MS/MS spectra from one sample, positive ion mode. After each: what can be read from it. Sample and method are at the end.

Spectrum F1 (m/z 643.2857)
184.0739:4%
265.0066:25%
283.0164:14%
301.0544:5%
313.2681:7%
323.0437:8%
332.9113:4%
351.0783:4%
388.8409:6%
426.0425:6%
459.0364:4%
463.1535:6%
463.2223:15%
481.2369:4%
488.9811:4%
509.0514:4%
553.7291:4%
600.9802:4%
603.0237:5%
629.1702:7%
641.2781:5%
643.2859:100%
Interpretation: Losses from the precursor: C6H12O6 to 463.2223. The ion is C29H49NaO12P+. Another ion of the same compound would help confirm this. Retention 4.1 min.

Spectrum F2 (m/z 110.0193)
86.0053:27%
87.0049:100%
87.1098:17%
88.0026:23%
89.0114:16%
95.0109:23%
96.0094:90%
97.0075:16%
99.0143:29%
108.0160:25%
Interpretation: Probably not a sample metabolite as such: magnesium adduct ion, MgC2H7O2Na+. (p = 0.81). Retention 3.1 min.

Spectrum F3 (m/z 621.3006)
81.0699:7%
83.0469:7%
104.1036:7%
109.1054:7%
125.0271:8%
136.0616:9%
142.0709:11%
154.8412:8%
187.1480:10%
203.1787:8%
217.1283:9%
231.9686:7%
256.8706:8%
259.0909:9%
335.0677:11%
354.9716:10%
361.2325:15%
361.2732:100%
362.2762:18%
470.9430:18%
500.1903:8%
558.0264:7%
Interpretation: Probably LPI 20:4, C29H49O12P, as [M+H]+. A better scan would help confirm this. (p = 0.79). Retention 4.0 min.

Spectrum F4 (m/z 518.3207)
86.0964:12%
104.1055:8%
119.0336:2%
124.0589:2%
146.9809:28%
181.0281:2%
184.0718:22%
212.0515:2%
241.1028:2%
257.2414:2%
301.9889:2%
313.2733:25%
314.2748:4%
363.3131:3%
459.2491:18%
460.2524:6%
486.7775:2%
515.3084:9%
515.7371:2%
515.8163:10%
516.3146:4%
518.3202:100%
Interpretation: Probably LPC 16:0, C24H50NO7P, as [M+Na]+. (p = 0.82). Retention 4.2 min.

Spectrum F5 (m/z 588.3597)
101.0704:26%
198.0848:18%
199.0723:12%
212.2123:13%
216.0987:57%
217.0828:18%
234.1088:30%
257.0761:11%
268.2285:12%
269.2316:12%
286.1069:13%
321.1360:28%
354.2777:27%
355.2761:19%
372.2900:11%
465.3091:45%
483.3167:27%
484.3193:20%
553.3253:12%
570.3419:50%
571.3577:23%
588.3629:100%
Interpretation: By mass alone: 101.0704 C4H9N2O+. Retention 3.4 min.

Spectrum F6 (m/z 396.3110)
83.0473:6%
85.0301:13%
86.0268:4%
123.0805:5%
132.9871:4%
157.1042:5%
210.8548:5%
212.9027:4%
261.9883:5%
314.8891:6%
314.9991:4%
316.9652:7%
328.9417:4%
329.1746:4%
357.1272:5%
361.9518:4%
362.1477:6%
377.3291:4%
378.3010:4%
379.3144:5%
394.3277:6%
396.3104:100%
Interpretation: Losses from the precursor: H2O to 378.3010. Best ion formula, uncertain: C23H42NO4+. A better scan would help confirm this. Retention 3.9 min.

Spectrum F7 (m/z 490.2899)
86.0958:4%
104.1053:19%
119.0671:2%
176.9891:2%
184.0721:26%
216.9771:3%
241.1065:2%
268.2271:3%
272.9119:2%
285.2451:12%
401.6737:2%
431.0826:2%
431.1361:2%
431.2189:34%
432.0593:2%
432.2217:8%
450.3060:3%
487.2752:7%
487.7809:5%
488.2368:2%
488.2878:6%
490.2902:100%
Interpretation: Assigned ions: 268.2271 C16H30NO2+, 86.0958 C5H12N+. The ion is C22H46NNaO7P+. Retention 3.6 min.

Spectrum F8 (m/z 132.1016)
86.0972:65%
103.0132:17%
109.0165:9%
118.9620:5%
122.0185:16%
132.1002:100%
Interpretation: The ion is C6H14NO2+. Retention 4.2 min.

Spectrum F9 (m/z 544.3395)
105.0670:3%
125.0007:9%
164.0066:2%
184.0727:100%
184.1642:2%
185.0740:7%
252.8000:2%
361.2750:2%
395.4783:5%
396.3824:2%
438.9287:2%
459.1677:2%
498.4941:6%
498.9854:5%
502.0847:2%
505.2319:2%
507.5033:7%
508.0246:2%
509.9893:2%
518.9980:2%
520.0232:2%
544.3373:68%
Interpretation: Tentatively the lipid LPC 20:4 (C28H50NO7P, [M+H]+). A better scan would help confirm this. (p = 0.67). Retention 4.0 min.

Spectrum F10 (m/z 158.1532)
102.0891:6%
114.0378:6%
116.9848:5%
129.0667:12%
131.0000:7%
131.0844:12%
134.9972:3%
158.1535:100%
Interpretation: Best ion formula, uncertain: C9H20NO+. A better scan would help confirm this. Retention 3.0 min.

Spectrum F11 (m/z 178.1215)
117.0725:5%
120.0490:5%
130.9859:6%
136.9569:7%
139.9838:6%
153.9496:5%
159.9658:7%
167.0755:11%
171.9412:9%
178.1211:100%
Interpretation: Best ion formula, uncertain: C11H16NO+. A better scan would help confirm this. Retention 4.0 min.

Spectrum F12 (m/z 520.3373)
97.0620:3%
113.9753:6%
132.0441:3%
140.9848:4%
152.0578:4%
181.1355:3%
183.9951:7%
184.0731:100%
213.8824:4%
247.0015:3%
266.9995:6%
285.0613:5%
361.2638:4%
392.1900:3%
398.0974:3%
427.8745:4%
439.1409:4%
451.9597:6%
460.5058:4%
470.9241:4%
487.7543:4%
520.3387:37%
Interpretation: Tentatively the lipid LPC 18:2 (C26H50NO7P, [M+H]+). (p = 0.60). Retention 3.9 min.

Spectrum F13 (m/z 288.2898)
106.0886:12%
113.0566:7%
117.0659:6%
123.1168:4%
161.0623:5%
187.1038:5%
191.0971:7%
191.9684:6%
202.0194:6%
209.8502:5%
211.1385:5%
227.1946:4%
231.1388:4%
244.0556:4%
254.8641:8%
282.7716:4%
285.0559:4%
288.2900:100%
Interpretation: Best ion formula, uncertain: C17H38NO2+. A better scan would help confirm this. Retention 3.1 min.

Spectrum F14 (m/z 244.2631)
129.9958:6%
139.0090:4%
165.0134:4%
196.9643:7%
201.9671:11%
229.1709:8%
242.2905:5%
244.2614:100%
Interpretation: Best ion formula, uncertain: C15H34NO+. Retention 3.2 min.

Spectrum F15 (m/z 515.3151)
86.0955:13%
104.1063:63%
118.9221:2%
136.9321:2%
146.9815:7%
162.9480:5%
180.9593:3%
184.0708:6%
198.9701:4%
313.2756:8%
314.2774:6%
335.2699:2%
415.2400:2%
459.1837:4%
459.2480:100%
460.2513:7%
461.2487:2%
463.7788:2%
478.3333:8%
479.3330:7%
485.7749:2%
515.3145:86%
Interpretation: By mass alone: 104.1063 C5H14NO+, 86.0955 C5H12N+. Commonly read as 104.1063 (choline), though other structures fit. Retention 4.3 min.

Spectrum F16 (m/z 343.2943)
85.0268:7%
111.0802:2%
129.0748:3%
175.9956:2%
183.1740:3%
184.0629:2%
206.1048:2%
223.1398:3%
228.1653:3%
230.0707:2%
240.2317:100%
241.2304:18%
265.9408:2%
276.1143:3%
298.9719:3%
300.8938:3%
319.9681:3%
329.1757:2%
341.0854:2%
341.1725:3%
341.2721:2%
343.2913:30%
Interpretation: The ion is C19H39N2O3+. A better scan would help confirm this. (p = 0.97). Retention 3.0 min.

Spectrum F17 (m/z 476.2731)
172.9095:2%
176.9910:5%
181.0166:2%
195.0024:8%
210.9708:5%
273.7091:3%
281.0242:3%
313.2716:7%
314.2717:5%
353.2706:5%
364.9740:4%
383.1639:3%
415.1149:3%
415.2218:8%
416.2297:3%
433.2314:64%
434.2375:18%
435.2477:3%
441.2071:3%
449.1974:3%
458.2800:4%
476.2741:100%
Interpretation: Fragments: 433.2314 C19H39NaO7P+, 415.2218 C19H37NaO6P+, 313.2716 C19H37O3+, 195.0024 C3H9NaO6P+. Tentatively the lipid LPE 16:0 (C21H44NO7P, [M+Na]+). (p = 0.51). Retention 4.3 min.

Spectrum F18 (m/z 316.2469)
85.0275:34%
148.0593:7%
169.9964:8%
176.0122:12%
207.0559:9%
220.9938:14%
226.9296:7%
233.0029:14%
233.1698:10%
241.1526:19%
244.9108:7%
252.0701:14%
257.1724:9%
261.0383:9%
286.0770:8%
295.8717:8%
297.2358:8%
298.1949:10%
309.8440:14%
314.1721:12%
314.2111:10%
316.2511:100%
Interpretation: Losses from the precursor: C3H9N to 257.1724. By mass alone: 85.0275 C4H5O2+. Retention 2.9 min.

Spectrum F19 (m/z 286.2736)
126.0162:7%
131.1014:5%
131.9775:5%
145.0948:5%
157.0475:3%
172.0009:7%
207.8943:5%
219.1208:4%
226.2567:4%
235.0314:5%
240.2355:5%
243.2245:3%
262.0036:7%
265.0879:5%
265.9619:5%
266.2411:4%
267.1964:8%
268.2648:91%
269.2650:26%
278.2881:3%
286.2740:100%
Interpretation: Best ion formula, uncertain: C17H36NO2+. Retention 3.4 min.

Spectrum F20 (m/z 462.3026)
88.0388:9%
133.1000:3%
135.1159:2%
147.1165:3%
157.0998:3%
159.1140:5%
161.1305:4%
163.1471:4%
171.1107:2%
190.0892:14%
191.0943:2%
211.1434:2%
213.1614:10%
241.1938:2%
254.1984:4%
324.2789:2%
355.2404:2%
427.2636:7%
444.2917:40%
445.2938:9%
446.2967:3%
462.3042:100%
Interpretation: Losses from the precursor: H2O to 444.2917, H2O + NH3 to 427.2636. Assigned ions: 444.2917 C27H42NO2S+, 427.2636 C27H39O2S+, 190.0892 C8H16NO2S+, 163.1471 C12H19+, 133.1000 C10H13+, 88.0388 C3H6NO2+. Best ion formula, uncertain: C27H44NO3S+. (p = 0.50). Retention 3.2 min.

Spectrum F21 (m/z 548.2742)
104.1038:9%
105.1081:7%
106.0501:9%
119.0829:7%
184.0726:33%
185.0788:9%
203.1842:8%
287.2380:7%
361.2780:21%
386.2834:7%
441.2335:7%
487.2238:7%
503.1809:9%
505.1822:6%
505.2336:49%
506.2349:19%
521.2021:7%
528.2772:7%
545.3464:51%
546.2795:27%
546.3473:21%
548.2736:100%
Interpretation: The ion is C27H44NNaO7P+. Another ion of the same compound would help confirm this. Retention 4.0 min.

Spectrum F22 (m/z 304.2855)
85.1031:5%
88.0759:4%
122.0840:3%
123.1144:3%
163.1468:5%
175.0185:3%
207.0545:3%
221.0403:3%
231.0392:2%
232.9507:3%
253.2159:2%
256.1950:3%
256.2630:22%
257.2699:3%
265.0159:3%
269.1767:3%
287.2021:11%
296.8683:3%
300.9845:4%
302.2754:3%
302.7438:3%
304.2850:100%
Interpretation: Best ion formula, uncertain: C17H38NO3+. A better scan would help confirm this. Retention 3.3 min.

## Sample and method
Species: Mus musculus
Instrument: maXis
Preparation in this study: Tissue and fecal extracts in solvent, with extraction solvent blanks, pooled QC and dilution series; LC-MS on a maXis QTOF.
Study: CalTech murine model autism study
Repository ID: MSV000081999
